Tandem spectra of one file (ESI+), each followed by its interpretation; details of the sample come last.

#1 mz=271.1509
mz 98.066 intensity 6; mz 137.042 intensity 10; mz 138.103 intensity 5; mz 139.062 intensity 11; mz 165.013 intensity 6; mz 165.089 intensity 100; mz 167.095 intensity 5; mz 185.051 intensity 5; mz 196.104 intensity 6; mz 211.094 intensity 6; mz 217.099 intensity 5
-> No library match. Formula: undetermined. Retention time: 3.1 min.

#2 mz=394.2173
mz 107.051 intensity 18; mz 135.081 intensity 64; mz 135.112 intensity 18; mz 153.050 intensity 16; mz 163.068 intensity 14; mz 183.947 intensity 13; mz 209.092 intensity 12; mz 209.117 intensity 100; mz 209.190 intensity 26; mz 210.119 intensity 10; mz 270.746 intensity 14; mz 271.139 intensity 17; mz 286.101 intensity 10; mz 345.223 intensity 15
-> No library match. Formula: undetermined. Small ions: 135.112 C5H15N2O2+, 135.081 C9H11O+. Retention time: 4.0 min.

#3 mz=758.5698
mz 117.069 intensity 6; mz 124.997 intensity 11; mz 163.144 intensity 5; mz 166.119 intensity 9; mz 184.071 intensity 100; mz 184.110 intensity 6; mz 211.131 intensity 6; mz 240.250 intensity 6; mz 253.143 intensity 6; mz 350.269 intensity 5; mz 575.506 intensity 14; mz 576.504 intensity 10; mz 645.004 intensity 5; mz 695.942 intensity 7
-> Ion formula probably C42H81NO8P+. Retention time: 6.4 min.

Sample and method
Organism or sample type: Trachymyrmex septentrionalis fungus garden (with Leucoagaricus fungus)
Instrument: maXis
Material: fungus garden
Health: healthy
Method: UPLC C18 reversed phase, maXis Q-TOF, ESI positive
Extract: dichloromethane-methanol 2:1
Latitude and longitude as deposited: 33.08 N, 81.77 W
Setting: Georgia (colony collection site)
Project: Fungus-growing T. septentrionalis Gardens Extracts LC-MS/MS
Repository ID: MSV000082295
